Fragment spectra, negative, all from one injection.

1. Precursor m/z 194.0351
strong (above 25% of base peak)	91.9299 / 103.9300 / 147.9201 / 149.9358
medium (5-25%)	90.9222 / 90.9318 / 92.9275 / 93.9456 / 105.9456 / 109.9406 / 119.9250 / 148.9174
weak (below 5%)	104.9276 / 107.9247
Likely inorganic or metal-containing ion. Estimated probability 0.80. The spectrum may be mixed. Eluted at 3.8 min. CE 21.5.

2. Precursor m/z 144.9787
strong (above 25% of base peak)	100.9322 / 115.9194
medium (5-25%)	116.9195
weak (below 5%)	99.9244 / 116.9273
Likely inorganic or metal-containing ion. Estimated probability 0.80. The spectrum may be mixed. Eluted at 3.8 min. CE 21.5.

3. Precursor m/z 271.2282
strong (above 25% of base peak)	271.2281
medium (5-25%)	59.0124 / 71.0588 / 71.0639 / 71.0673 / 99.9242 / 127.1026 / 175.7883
Tentative composition C16H31O3-. This scan alone may not settle the call. Eluted at 3.8 min. CE 21.5.

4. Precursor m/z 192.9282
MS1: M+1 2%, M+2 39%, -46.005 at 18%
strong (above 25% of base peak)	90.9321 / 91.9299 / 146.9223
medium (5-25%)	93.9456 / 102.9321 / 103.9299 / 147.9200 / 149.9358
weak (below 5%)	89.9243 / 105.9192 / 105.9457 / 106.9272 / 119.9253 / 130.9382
Likely inorganic or metal-containing ion. Estimated probability 0.80. Eluted at 3.8 min. CE 21.5.

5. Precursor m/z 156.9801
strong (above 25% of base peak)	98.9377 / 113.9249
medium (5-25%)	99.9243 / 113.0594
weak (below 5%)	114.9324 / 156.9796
Likely inorganic or metal-containing ion. Estimated probability 0.80. Eluted at 3.8 min. CE 21.5.

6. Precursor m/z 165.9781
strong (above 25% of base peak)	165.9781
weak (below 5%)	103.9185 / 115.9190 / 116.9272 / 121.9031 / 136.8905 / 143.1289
Likely inorganic or metal-containing ion. Estimated probability 0.80. Eluted at 3.8 min. CE 21.5.

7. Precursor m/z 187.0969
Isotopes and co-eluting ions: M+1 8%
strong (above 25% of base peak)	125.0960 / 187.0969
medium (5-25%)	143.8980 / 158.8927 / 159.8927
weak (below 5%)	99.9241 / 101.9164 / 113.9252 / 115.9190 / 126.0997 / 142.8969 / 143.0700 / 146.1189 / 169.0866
Likely inorganic or metal-containing ion. This scan alone may not settle the call. Estimated probability 0.78. Eluted at 3.8 min. CE 21.5.

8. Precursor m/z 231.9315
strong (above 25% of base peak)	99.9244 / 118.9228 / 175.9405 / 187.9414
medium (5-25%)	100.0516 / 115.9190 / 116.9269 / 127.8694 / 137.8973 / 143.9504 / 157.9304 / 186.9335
Likely inorganic or metal-containing ion. Estimated probability 0.80. Eluted at 3.8 min. CE 21.5.

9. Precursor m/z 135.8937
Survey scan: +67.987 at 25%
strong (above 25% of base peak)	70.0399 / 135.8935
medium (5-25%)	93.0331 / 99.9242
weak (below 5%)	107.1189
Likely inorganic or metal-containing ion. This scan alone may not settle the call. Estimated probability 0.78. Eluted at 3.8 min. CE 21.5.

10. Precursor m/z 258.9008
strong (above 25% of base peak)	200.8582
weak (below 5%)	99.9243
Likely inorganic or metal-containing ion. This scan alone may not settle the call. Estimated probability 0.78. Eluted at 3.8 min. CE 21.5.

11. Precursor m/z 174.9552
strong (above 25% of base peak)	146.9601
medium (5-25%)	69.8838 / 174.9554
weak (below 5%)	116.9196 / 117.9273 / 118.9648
Likely inorganic or metal-containing ion. Estimated probability 0.80. Eluted at 3.8 min. CE 21.5.

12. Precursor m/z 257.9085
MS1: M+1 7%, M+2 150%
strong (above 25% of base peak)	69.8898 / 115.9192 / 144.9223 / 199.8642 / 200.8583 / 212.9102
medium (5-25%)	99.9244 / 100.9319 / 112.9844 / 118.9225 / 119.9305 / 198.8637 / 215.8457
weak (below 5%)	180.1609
Likely inorganic or metal-containing ion. Estimated probability 0.80. Eluted at 3.8 min. CE 21.5.

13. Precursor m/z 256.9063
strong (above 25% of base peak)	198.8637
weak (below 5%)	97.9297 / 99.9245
Likely inorganic or metal-containing ion. This scan alone may not settle the call. Estimated probability 0.78. Eluted at 3.8 min. CE 21.5.

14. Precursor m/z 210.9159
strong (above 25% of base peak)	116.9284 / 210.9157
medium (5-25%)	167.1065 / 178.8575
Likely inorganic or metal-containing ion. Estimated probability 0.80. Eluted at 3.8 min. CE 21.5.

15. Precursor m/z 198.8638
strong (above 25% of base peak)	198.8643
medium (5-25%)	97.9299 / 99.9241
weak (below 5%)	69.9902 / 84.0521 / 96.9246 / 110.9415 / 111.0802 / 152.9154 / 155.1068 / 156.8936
Likely inorganic or metal-containing ion. Estimated probability 0.80. The spectrum may be mixed. Eluted at 3.8 min. CE 21.5.

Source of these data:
Organism or sample type: Solanum lycopersicum
Instrument: Thermo Q Exactive Plus Orbitrap
Study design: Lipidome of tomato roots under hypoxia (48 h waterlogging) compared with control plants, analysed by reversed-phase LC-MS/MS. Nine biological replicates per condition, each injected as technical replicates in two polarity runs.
Sample metadata: treatment: control (no waterlogging); strain: Moneymaker; material: roots; extract: isopropanol/chloroform/methanol lipid extraction; method: C30 reversed phase, negative mode
Project: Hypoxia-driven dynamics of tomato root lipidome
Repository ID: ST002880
